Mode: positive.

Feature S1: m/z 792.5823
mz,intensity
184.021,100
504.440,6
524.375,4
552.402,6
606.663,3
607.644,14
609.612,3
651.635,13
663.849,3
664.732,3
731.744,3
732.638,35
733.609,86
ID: Tentative composition C46H83NO7P+. This scan alone may not settle the call. Much of the strong signal is not assigned to this ion. Retention time: 56.0 min.

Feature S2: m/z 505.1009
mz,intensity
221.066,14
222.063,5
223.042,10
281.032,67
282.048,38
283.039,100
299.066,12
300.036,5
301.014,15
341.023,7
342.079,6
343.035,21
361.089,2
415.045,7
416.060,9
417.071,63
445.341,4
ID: Likely siloxane background ion. This scan alone may not settle the call. Retention time: 55.8 min.

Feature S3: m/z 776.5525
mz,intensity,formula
292.336,2,
387.345,40,C23H47O4+
390.304,100,
510.339,2,
635.598,6,
758.583,11,
ID: A weak lead: PE 40:5, C45H80NO8P, [M+H-H2O]+. This scan alone may not settle the call. Retention time: 56.2 min.

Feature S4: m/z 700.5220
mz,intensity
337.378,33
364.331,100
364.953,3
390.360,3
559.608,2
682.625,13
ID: Ion formula C39H75NO7P+; adduct and structure open. This scan alone may not settle the call. Retention time: 55.7 min.

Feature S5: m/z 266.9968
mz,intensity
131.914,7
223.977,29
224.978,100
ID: Likely inorganic or metal-containing ion. This scan alone may not settle the call. Retention time: 55.7 min.

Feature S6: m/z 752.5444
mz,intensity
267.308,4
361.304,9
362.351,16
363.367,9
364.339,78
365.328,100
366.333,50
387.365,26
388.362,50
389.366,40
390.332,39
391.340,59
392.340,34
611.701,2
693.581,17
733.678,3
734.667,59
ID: Tentative composition C43H77NO7P+. The selected precursor is its M+2 isotope peak. Retention time: 55.8 min.

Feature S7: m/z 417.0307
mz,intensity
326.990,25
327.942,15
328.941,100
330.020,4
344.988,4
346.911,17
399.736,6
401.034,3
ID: Likely inorganic or metal-containing ion. This scan alone may not settle the call. Retention time: 55.8 min.

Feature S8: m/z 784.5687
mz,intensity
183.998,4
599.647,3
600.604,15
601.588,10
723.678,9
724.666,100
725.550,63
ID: Tentative composition C42H82NNaO8P+. The selected precursor is its M+2 isotope peak. Retention time: 56.0 min.

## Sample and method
Source: Homo sapiens
Mass spectrometer: LTQ Orbitrap Velos
Treatment: MERS-CoV delta4b mutant infection
Method: lipidomics, positive mode
Time: 24 hours
Material: Calu-3 2B4 cells
Title: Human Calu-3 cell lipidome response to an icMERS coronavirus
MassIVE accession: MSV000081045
